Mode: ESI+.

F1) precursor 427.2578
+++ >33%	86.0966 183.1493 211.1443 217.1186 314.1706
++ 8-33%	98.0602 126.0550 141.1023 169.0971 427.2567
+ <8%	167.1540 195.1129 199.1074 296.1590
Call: Small ions: 169.0971 C8H13N2O2+, 141.1023 C7H13N2O+, 126.0550 C6H8NO2+, 98.0602 C5H8NO+, 86.0966 C5H12N+. Commonly read as 86.0966 (leucine or isoleucine immonium), though other structures fit. Tentative formulas, best first: C25H35N2O4+ (score 0.32, explains 78%). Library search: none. tR 68 s.

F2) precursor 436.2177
+++ >33%	436.2170 [C18H31N5NaO6+ (precursor)]
++ 8-33%	110.0713 [C5H8N3+] 211.1054 [C8H16N2NaO3+] 266.1262 [C13H18N2O4+•] 288.1085 [C13H17N2NaO4+•] 308.1575 323.1463 [C15H24NaO6+] 391.1953 [C17H28N4NaO5+ (loss of CH3NO)] 419.1903 [C18H28N4NaO6+ (loss of NH3)]
+ <8%	86.0965 [C5H12N+] 138.0526 [C5H9NNaO2+] 155.0928 [C6H11N4O+] 248.1143 [C11H14N5O2+] 249.0984 [C11H13N4O3+] 287.1249 290.1467 305.1351 408.2347
Call: Best ion formula, uncertain: C18H31N5NaO6+. A better scan would help confirm this. tR 59 s.

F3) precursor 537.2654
+++ >33%	537.2640 [C22H38N6NaO8+ (precursor)]
++ 8-33%	293.1580 519.2548 [C22H36N6NaO7+ (loss of H2O)]
+ <8%	84.0808 [C5H10N+] 129.1024 [C6H13N2O+] 234.1230 234.1581 [C11H21N3NaO+] 239.0997 [C9H16N2NaO4+] 241.7340 248.1507 [C12H18N5O+] 276.1357 277.1635 [C12H22N4NaO2+] 318.1057 321.1534 336.1163 353.1458 [C15H21N4O6+] 491.1180 513.8346
Call: C22H38N6NaO8+; most likely C22H38N6O8 as [M+Na]+. No structure assigned. tR 75 s.

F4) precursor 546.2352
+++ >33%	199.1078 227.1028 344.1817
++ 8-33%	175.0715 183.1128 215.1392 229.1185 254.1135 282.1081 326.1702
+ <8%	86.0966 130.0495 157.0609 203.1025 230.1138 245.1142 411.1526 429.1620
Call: Small ions: 130.0495 C5H8NO3+, 86.0966 C5H12N+. Formula: undetermined. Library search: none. tR 72 s.

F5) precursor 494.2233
+++ >33%	248.1004 [C10H15N3NaO3+] 395.1541 [C15H24N4NaO7+ (loss of C5H9NO)] 494.2221 [C20H33N5NaO8+ (precursor)]
++ 8-33%	266.1110 [C10H17N3NaO4+] 377.1430 [C15H22N4NaO6+]
+ <8%	110.0712 [C5H8N3+] 120.0806 129.1024 151.0481 169.0583 [C5H10N2NaO3+] 170.0429 230.0908 [C10H13N3NaO2+] 333.1519 349.1493 [C14H22N4NaO5+] 359.1321 [C15H20N4NaO5+] 378.1270 [C15H21N3NaO7+] 476.2114 [C20H31N5NaO7+ (loss of H2O)]
Call: C20H33N5NaO8+; most likely C20H33N5O8 as [M+Na]+. No structure assigned. tR 66 s.

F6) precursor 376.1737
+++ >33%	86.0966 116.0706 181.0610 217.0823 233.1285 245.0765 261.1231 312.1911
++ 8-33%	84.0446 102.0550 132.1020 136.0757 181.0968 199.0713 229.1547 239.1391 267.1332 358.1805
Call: Small ions: 136.0757 C8H10NO+, 132.1020 C6H14NO2+, 116.0706 C5H10NO2+, 102.0550 C4H8NO2+, 86.0966 C5H12N+, 84.0446 C4H6NO+. Commonly read as 136.0757 (tyrosine immonium), 86.0966 (leucine or isoleucine immonium), 84.0446 (glutamate or glutamine fragment), though other structures fit. Formula: undetermined. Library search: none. tR 66 s.

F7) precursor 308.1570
+++ >33%	195.0740 [C7H12N2NaO3+] 308.1575 [C13H23N3NaO4+ (precursor)]
++ 8-33%	211.1055 [C8H16N2NaO3+ (loss of C5H7NO)]
+ <8%	84.0809 98.0213 [C2H5NNaO2+] 138.0524 [C5H9NNaO2+] 154.0841 [C6H13NNaO2+] 177.0635 [C7H10N2NaO2+]
Call: C13H23N3NaO4+; most likely C13H23N3O4 as [M+Na]+. No structure assigned. tR 63 s.

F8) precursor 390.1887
+++ >33%	84.0445 [C4H6NO+] 86.0965 [C5H12N+] 102.0549 [C4H8NO2+] 132.1020 [C6H14NO2+] 241.0817 [C10H13N2O5+]
++ 8-33%	84.0809 [C5H10N+] 129.0660 [C5H9N2O2+] 129.1025 [C6H13N2O+] 167.0815 [C8H11N2O2+] 195.0765 [C9H11N2O3+] 197.1285 [C10H17N2O2+] 204.0630 213.0869 [C9H13N2O4+] 227.1000 231.0984 [C9H15N2O5+] 243.1330 259.0923 [C10H15N2O6+]
+ <8%	128.0320
Call: [M+H]+ of C16H27N3O8; a weak lead is Glu-Glu-Leu, CC(C)CC(NC(=O)C(CCC(=O)O)NC(=O)C(N)CCC(=O)O)C(=O)O or something close to it. tR 71 s.
Chance of each structure for C16H27N3O8 [M+H]+: Glu-Glu-Leu, CC(C)CC(NC(=O)C(CCC(=O)O)NC(=O)C(N)CCC(=O)O)C(=O)O (0.34) | Glu-Glu-Ile, CCC(C)C(NC(=O)C(CCC(=O)O)NC(=O)C(N)CCC(=O)O)C(=O)O (0.10) | none of these (0.56)

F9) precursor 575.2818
+++ >33%	120.0808 [C8H10N+] 217.1339 [C13H17N2O+] 226.1187 [C10H16N3O3+] 245.1283 [C14H17N2O2+] 331.1615 [C13H23N4O6+] 428.2144 [C18H30N5O7+] 575.2809 [C27H39N6O8+ (precursor)]
++ 8-33%	84.0810 [C5H10N+] 86.0968 [C5H12N+] 98.0601 [C5H8NO+] 115.0865 [C5H11N2O+] 126.0548 [C6H8NO2+] 129.1022 [C6H13N2O+] 216.0981 [C8H14N3O4+] 217.0818 [C8H13N2O5+] 234.1091 [C8H16N3O5+] 470.2383 [C24H32N5O5+]
+ <8%	198.1236 [C9H16N3O2+]
Call: [M+H]+ of C27H38N6O8; probably NC(=O)CCC(NC(=O)C1CCCN1C(=O)C1CCCN1C(=O)C(N)Cc1ccccc1)C(=O)NC(CO)C(=O)O or a near isomer. Class: Polypeptides. tR 63 s.
Chance of each structure for C27H38N6O8 [M+H]+: NC(=O)CCC(NC(=O)C1CCCN1C(=O)C1CCCN1C(=O)C(N)Cc1ccccc1)C(=O)NC(CO)C(=O)O (0.78) | none of these (0.22)

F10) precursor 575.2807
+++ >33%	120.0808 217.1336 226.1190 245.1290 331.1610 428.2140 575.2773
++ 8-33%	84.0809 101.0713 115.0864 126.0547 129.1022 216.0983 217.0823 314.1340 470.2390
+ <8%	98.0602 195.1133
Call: Small ions: 129.1022 C6H13N2O+, 126.0547 C6H8NO2+, 120.0808 C8H10N+, 115.0864 C5H11N2O+, 101.0713 C4H9N2O+, 98.0602 C5H8NO+, 84.0809 C5H10N+. Commonly read as 120.0808 (phenylalanine immonium), 84.0809 (lysine or pipecolate immonium), though other structures fit. Formula: undetermined. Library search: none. tR 68 s.

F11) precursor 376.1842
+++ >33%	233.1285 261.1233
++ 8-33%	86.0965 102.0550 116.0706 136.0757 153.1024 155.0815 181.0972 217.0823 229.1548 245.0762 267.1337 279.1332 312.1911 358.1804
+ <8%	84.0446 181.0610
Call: Small ions: 155.0815 C7H11N2O2+, 153.1024 C8H13N2O+, 136.0757 C8H10NO+, 116.0706 C5H10NO2+, 102.0550 C4H8NO2+, 86.0965 C5H12N+, 84.0446 C4H6NO+. Commonly read as 136.0757 (tyrosine immonium), though other structures fit. Formula: undetermined. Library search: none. tR 71 s.

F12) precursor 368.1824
+++ >33%	159.1131 [C7H15N2O2+]
++ 8-33%	110.0713 [C5H8N3+] 114.0914 [C6H12NO+] 120.0809 [C8H10N+] 182.0808 [C9H12NO3+] 187.1075 [C8H15N2O3+] 368.1786 [C17H26N3O6+ (precursor)]
+ <8%	78.0153 84.0809 [C5H10N+] 87.0552 [C3H7N2O+] 129.0657 136.0756 [C8H10NO+] 146.1237 165.0545 [C9H9O3+] 166.0857 [C9H12NO2+] 209.1402 237.1339 [C10H21O6+]
Call: [M+H]+ of C17H25N3O6; a weak lead is Ser-Val-Tyr, CC(C)C(NC(=O)C(N)CO)C(=O)NC(Cc1ccc(O)cc1)C(=O)O or something close to it. tR 67 s.
Chance of each structure for C17H25N3O6 [M+H]+: Ser-Val-Tyr, CC(C)C(NC(=O)C(N)CO)C(=O)NC(Cc1ccc(O)cc1)C(=O)O (0.32) | Val-Ser-Tyr, CC(C)C(N)C(=O)NC(CO)C(=O)NC(Cc1ccc(O)cc1)C(=O)O (0.09) | none of these (0.59)

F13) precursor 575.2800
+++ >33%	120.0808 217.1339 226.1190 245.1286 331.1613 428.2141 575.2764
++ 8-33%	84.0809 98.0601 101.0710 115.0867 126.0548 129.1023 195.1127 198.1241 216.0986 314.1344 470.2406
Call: Small ions: 129.1023 C6H13N2O+, 126.0548 C6H8NO2+, 120.0808 C8H10N+, 115.0867 C5H11N2O+, 101.0710 C4H9N2O+, 98.0601 C5H8NO+, 84.0809 C5H10N+. Commonly read as 120.0808 (phenylalanine immonium), 84.0809 (lysine or pipecolate immonium), though other structures fit. Formula: undetermined. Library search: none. tR 74 s.

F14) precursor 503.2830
+++ >33%	86.0965 [C5H12N+] 133.0609 [C4H9N2O3+] 240.1344 [C11H18N3O3+] 246.1447 [C10H20N3O4+] 258.1446 [C11H20N3O4+]
++ 8-33%	141.0658 [C6H9N2O2+] 159.0764 [C6H11N2O3+] 185.1649 [C10H21N2O+] 201.1232 [C9H17N2O3+] 202.1270 212.1395 [C10H18N3O2+] 229.1180 [C10H17N2O4+] 343.2336 [C16H31N4O4+] 371.2290 [C17H31N4O5+]
+ <8%	131.0810 [C5H11N2O2+] 195.1124 [C10H15N2O2+] 213.1603 [C11H21N2O2+] 325.2239 [C16H29N4O3+]
Call: C21H39N6O8+; most likely C21H38N6O8 as [M+H]+. No structure assigned. tR 59 s.

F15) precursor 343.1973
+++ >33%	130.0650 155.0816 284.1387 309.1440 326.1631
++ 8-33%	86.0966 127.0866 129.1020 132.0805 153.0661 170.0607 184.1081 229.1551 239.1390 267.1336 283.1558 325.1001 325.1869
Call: Neutral losses: H2O to 325.1869. Small ions: 155.0816 C7H11N2O2+, 153.0661 C7H9N2O2+, 132.0805 C9H10N+, 130.0650 C9H8N+, 129.1020 C6H13N2O+, 127.0866 C6H11N2O+, 86.0966 C5H12N+. Commonly read as 130.0650 (indole methylene), 86.0966 (leucine or isoleucine immonium), though other structures fit. Formula: undetermined. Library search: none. tR 67 s.

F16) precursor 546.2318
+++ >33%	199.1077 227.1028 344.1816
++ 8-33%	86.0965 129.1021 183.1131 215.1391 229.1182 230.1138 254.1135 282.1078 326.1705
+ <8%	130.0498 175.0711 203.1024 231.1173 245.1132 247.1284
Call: Small ions: 130.0498 C5H8NO3+, 129.1021 C6H13N2O+, 86.0965 C5H12N+. Formula: undetermined. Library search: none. tR 69 s.

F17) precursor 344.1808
+++ >33%	86.0966 [C5H12N+] 185.0922 [C8H13N2O3+] 213.0872 [C9H13N2O4+] 229.1546 [C11H21N2O3+] 344.1827 [C15H26N3O6+ (precursor)]
++ 8-33%	88.0395 [C3H6NO2+] 125.0707 [C6H9N2O+] 132.1017 [C6H14NO2+] 167.0814 [C8H11N2O2+] 196.0605 [C9H10NO4+] 199.1079 [C9H15N2O3+] 211.1075 [C10H15N2O3+] 227.1026 [C10H15N2O4+] 229.1199 239.1388 [C12H19N2O3+] 267.1345 [C13H19N2O4+ (loss of C2H7NO2)] 309.1445 [C15H21N2O5+ (loss of H2O + NH3)] 326.1715 [C15H24N3O5+ (loss of H2O)]
Call: [M+H]+ of C15H25N3O6; a weak lead is Asp-Pro-Ile, CCC(C)C(NC(=O)C1CCCN1C(=O)C(N)CC(=O)O)C(=O)O or something close to it. tR 75 s.
Chance of each structure for C15H25N3O6 [M+H]+: Asp-Pro-Ile, CCC(C)C(NC(=O)C1CCCN1C(=O)C(N)CC(=O)O)C(=O)O (0.34) | Asp-Pro-Leu, CC(C)CC(NC(=O)C1CCCN1C(=O)C(N)CC(=O)O)C(=O)O (0.16) | none of these (0.50)

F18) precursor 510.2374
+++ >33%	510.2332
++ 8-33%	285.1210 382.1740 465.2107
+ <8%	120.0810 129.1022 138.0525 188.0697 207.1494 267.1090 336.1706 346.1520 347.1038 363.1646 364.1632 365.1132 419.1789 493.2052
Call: Small ions: 129.1022 C6H13N2O+, 120.0810 C8H10N+. Formula: undetermined. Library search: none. tR 67 s.

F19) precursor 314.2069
+++ >33%	215.1393 [C10H19N2O3+ (loss of C5H9NO)]
++ 8-33%	169.1336 [C9H17N2O+] 197.1283 [C10H17N2O2+] 217.1185 [C9H17N2O4+ (loss of C6H11N)] 314.2073 [C15H28N3O4+ (precursor)]
Call: [M+H]+ of C15H27N3O4; probably Val-Pro-Val, CC(C)C(N)C(=O)N1CCCC1C(=O)NC(C(=O)O)C(C)C or a near isomer. tR 71 s.
Chance of each structure for C15H27N3O4 [M+H]+: Val-Pro-Val, CC(C)C(N)C(=O)N1CCCC1C(=O)NC(C(=O)O)C(C)C (0.71) | none of these (0.29)

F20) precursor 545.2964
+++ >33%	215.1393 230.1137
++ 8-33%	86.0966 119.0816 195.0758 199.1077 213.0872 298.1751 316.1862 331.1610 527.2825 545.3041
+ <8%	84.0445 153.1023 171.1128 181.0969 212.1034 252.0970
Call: Small ions: 171.1128 C8H15N2O2+, 153.1023 C8H13N2O+, 119.0816 C4H11N2O2+, 86.0966 C5H12N+, 84.0445 C4H6NO+. Tentative formulas, best first: C28H41N4O7+ (score 0.45, explains 92%). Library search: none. tR 65 s.

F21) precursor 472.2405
+++ >33%	102.0550 [C4H8NO2+] 180.1132 [C9H14N3O+] 181.0973 [C9H13N2O2+] 183.1129 [C9H15N2O2+] 208.1081 [C10H14N3O2+] 209.0922 [C10H13N2O3+] 229.1184 [C10H17N2O4+] 454.2299 [C20H32N5O7+ (loss of H2O)]
++ 8-33%	83.0605 [C4H7N2+] 84.0445 [C4H6NO+] 118.0862 [C5H12NO2+] 129.1024 [C6H13N2O+] 211.1078 [C10H15N2O3+] 247.1288 [C10H19N2O5+] 338.1342 [C15H20N3O6+] 355.1614 [C15H23N4O6+]
+ <8%	84.0809 [C5H10N+] 409.2084 [C19H29N4O6+ (loss of CH5NO2)]
Call: C20H34N5O8+; most likely C20H33N5O8 as [M+H]+. No structure assigned. tR 70 s.
Chance of each structure for C20H33N5O8 [M+H]+: CC(C)C(NC(=O)C(CCC(=O)O)NC(=O)C1CCCN1C(=O)C(N)CCC(N)=O)C(=O)O (in silico) (0.13) | CC(C)C(NC(=O)C(CCC(=O)O)NC(=O)C(CCC(N)=O)NC(=O)C1CCCN1)C(=O)O (in silico) (0.03) | none of these (0.84)

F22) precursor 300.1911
+++ >33%	141.1023 [C7H13N2O+] 229.1548 [C11H21N2O3+ (loss of C3H5NO)]
++ 8-33%	86.0966 [C5H12N+] 169.0972 [C8H13N2O2+] 300.1906 [C14H26N3O4+ (precursor)]
+ <8%	84.0808 [C5H10N+] 132.1021 [C6H14NO2+] 236.0597
Call: [M+H]+ of C14H25N3O4; a weak lead is Ala-Pro-Ile, CCC(C)C(NC(=O)C1CCCN1C(=O)C(C)N)C(=O)O or something close to it. tR 74 s.
Chance of each structure for C14H25N3O4 [M+H]+: Ala-Pro-Ile, CCC(C)C(NC(=O)C1CCCN1C(=O)C(C)N)C(=O)O (0.39) | Ala-Pro-Leu, CC(C)CC(NC(=O)C1CCCN1C(=O)C(C)N)C(=O)O (0.18) | none of these (0.43)

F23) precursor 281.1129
+++ >33%	120.0808 [C8H10N+] 166.0864 [C9H12NO2+] 235.1078 [C12H15N2O3+ (loss of CH2O2)]
++ 8-33%	281.1130 [C13H17N2O5+ (precursor)]
+ <8%	88.0393 130.0653 131.0493 189.1024 [C11H13N2O+ (loss of C2H4O4)] 218.0834
Call: Tentatively beta-aspartyl-phenylalanine, NC(CC(=O)NC(Cc1ccccc1)C(=O)O)C(=O)O (C13H16N2O5, [M+H]+). tR 72 s.
Chance of each structure for C13H16N2O5 [M+H]+: beta-aspartyl-phenylalanine, NC(CC(=O)NC(Cc1ccccc1)C(=O)O)C(=O)O (0.60) | Asp-Phe, NC(CC(=O)O)C(=O)NC(Cc1ccccc1)C(=O)O (0.05) | none of these (0.35)

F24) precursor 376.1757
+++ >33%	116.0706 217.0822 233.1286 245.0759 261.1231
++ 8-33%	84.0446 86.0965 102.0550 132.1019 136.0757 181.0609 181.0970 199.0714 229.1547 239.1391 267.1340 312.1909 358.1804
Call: Small ions: 136.0757 C8H10NO+, 132.1019 C6H14NO2+, 116.0706 C5H10NO2+, 102.0550 C4H8NO2+, 86.0965 C5H12N+, 84.0446 C4H6NO+. Commonly read as 136.0757 (tyrosine immonium), 86.0965 (leucine or isoleucine immonium), 84.0446 (glutamate or glutamine fragment), though other structures fit. Formula: undetermined. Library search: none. tR 68 s.

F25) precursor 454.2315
+++ >33%	180.1132 [C9H14N3O+] 208.1082 [C10H14N3O2+] 454.2304 [C20H32N5O7+ (precursor)]
++ 8-33%	83.0605 [C4H7N2+] 355.1620 [C15H23N4O6+ (loss of C5H9NO)]
+ <8%	84.0808 110.0716 129.0658 129.1023 [C6H13N2O+] 156.0767 199.1075 211.1077 227.1024 229.1549 244.1290 244.1659 337.1512 [C15H21N4O5+] 341.2183
Call: Best ion formula, uncertain: C20H32N5O7+. tR 61 s.

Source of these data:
Source: Bacillus subtilis
MS platform: Q-Exactive
Data set: SystemWide MS course MZmine-GNPS tutorial Test Data
